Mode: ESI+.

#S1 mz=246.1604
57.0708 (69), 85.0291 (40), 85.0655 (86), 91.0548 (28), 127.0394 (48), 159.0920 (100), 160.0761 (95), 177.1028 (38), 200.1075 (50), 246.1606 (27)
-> By mass alone: 160.0761 C10H10NO+, 159.0920 C10H11N2+, 91.0548 C7H7+, 85.0655 C5H9O+. Possible markers: 159.0920 (tryptophan immonium), 91.0548 (benzyl or tropylium). Tentative formulas, best first: C14H20N3O+, score 0.41. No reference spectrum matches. RT = 10.6 min

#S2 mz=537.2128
107.0495 (9, C7H7O+), 131.0494 (24, C9H7O+), 137.0602 (100, C8H9O2+), 161.0603 (10, C10H9O2+), 163.0752 (28, C10H11O2+), 167.0706 (10, C9H11O3+), 175.0758 (51, C11H11O2+), 255.1593 (17, C14H23O4+), 311.1287 (20, C19H19O4+), 323.1293 (16, C20H19O4+)
-> Ion formula probably C30H33O9+. Confidence 0.77. RT = 10.6 min.
Structure candidates for C30H34O10 [M+H-H2O]+, most likely first: COc1cc(C(O)C(CO)Oc2ccc(C3Oc4c(OC)cc(C=CCO)cc4C3CO)cc2OC)ccc1O: 0.18 | other: 0.82

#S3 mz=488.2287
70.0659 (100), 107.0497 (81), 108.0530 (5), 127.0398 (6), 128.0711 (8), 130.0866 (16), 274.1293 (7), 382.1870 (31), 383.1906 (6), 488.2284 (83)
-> By mass alone: 130.0866 C6H12NO2+, 128.0711 C6H10NO2+, 127.0398 C6H7O3+, 107.0497 C7H7O+. Formula: undetermined. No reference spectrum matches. RT = 10.6 min

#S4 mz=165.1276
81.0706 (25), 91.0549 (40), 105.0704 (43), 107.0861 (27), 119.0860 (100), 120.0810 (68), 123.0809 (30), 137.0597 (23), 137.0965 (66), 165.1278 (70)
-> Neutral losses: C2H4 to 137.0965, C3H6 to 123.0809, C2H6O to 119.0860. By mass alone: 137.0965 C9H13O+, 123.0809 C8H11O+, 120.0810 C8H10N+, 119.0860 C9H11+, 107.0861 C8H11+, 105.0704 C8H9+, 91.0549 C7H7+, 81.0706 C6H9+. Possible markers: 120.0810 (phenylalanine immonium), 91.0549 (benzyl or tropylium). Formula: undetermined. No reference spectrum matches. RT = 10.6 min

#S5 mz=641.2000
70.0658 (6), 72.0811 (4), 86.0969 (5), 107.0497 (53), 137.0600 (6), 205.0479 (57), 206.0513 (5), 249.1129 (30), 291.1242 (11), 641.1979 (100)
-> By mass alone: 107.0497 C7H7O+, 86.0969 C5H12N+, 72.0811 C4H10N+, 70.0658 C4H8N+. Formula: undetermined. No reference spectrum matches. RT = 10.6 min

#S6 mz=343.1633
69.0343 (15, C4H5O+), 85.0291 (36, C4H5O2+), 97.0291 (28, C5H5O2+), 127.0395 (37, C6H7O3+), 187.0607 (26, C9H10NNaO2+•), 205.0713 (100, C9H12NNaO3+•), 255.1022 (23, C16H15O3+ (loss of CH9N2NaO)), 325.1088 (19), 327.2029 (15), 343.1642 (58, C17H24N2NaO4+ precursor)
-> C17H24N2NaO4+; most likely C17H24N2O4 as [M+Na]+. No structure assigned. Another ion of the same compound would help confirm this. Confidence 0.79. RT = 10.6 min

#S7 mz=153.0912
71.0500 (38, C4H7O+ (loss of C5H6O)), 79.0550 (31, C6H7+ (loss of C3H6O2)), 81.0706 (94, C6H9+ (loss of C3H4O2)), 93.0705 (100, C7H9+ (loss of C2H4O2)), 95.0862 (27, C7H11+ (loss of C2H2O2)), 107.0861 (72, C8H11+ (loss of CH2O2)), 121.0653 (30, C8H9O+ (loss of CH4O)), 126.0554 (54), 135.1172 (58), 153.0913 (31, C9H13O2+ precursor)
-> C9H13O2+; most likely C9H12O2 as [M+H]+. No structure assigned. Confidence 0.85. RT = 10.6 min

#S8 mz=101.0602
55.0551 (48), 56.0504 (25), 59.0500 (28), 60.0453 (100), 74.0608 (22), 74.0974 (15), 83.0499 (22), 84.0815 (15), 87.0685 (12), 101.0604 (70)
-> Neutral losses: H2O to 83.0499, C2H2O to 59.0500, CH2O2 to 55.0551. By mass alone: 83.0499 C5H7O+. Formula: undetermined. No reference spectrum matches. RT = 10.6 min

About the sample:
Source: Cyrtopodium glutiniferum
Mass spectrometer: Q Exactive Plus
Study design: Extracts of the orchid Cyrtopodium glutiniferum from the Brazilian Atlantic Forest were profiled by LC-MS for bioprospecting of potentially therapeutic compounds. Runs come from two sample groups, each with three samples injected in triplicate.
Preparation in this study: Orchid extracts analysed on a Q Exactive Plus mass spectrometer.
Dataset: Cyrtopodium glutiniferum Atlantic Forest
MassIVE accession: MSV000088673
